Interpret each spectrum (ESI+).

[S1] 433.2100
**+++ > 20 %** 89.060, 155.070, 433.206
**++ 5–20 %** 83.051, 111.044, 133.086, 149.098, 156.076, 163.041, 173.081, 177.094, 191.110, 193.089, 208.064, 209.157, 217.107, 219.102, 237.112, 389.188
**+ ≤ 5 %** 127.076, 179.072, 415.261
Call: Small ions: 133.086 C6H13O3+, 111.044 C6H7O2+, 89.060 C4H9O2+. Commonly read as 89.060 (polyethylene glycol unit), though other structures fit. Formula: undetermined. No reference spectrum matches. RT = 1.9 min

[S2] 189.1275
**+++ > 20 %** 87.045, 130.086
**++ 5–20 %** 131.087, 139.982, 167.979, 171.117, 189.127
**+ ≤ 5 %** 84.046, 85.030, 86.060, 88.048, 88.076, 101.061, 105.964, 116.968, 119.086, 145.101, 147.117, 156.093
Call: Ion formula C13H17O+; adduct and structure open. A better scan would help confirm this. Much of the strong signal is not assigned to this ion. RT = 1.9 min

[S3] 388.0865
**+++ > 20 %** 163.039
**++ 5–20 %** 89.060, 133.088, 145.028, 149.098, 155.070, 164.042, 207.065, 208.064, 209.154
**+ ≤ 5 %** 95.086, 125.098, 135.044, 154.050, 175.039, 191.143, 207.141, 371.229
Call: Ion C15H18NO11+, likely [M+NH4]+ of C15H14O11; structure open. A better scan would help confirm this. RT = 1.9 min.
Candidates for C15H14O11 [M+NH4]+, with the chance of each: 2-O-Caffeoylhydroxycitric acid, O=C(O)CC(O)(C(=O)O)C(OC(=O)C=Cc1ccc(O)c(O)c1)C(=O)O (0.19); other (0.81)

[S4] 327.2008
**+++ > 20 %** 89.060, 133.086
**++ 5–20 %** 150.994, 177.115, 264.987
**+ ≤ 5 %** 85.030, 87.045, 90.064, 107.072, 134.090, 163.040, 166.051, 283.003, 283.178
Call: [M+H]+ of C14H30O8, probably heptaethylene glycol, OCCOCCOCCOCCOCCOCCOCCO. Likely class: Organooxygen compounds. A better scan would help confirm this. RT = 1.9 min.
Candidates for C14H30O8 [M+H]+, with the chance of each: heptaethylene glycol, OCCOCCOCCOCCOCCOCCOCCO (0.79); other (0.21)

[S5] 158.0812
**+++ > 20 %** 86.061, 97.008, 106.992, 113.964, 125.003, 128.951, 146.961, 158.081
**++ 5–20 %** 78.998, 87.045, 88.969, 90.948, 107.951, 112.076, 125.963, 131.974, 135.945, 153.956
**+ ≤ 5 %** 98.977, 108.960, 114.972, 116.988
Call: Ion formula C7H12NO3+; adduct and structure open. This ion alone may not settle the call. Much of the strong signal is not assigned to this ion. RT = 1.9 min

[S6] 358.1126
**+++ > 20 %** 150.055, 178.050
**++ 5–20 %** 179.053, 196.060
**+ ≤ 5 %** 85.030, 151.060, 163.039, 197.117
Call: Neutral losses: C6H12O6 to 178.050. Fragments: 196.060 C9H10NO4+, 178.050 C9H8NO3+, 150.055 C8H8NO2+. [M+H]+ of C15H19NO9; probably HMBOA + O-Hex, COc1ccc2c(c1)OC(OC1OC(CO)C(O)C(O)C1O)C(=O)N2 or a near isomer. RT = 1.8 min.
Candidates for C15H19NO9 [M+H]+, with the chance of each: HMBOA + O-Hex, COc1ccc2c(c1)OC(OC1OC(CO)C(O)C(O)C1O)C(=O)N2 (0.75); COc1ccc2c(c1)OC(C1OC(CO)C(O)C(O)C1O)C(=O)N2O (0.03); other (0.22)

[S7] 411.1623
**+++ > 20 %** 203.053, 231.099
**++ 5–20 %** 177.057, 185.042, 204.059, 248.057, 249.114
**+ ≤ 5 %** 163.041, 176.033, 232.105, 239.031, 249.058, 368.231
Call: Neutral losses: C6H12O6 to 231.099. Formula: undetermined. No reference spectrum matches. RT = 1.9 min

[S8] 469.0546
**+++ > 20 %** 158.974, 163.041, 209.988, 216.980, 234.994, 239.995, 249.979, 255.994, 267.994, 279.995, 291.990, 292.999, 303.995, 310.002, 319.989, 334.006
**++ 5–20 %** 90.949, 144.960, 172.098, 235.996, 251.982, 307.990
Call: Reads as metal adduct ion. RT = 1.9 min

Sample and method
Sample origin: Zea mays
MS platform: Q-Exactive
Run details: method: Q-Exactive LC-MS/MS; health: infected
Study: 3D-Maize I
Accession: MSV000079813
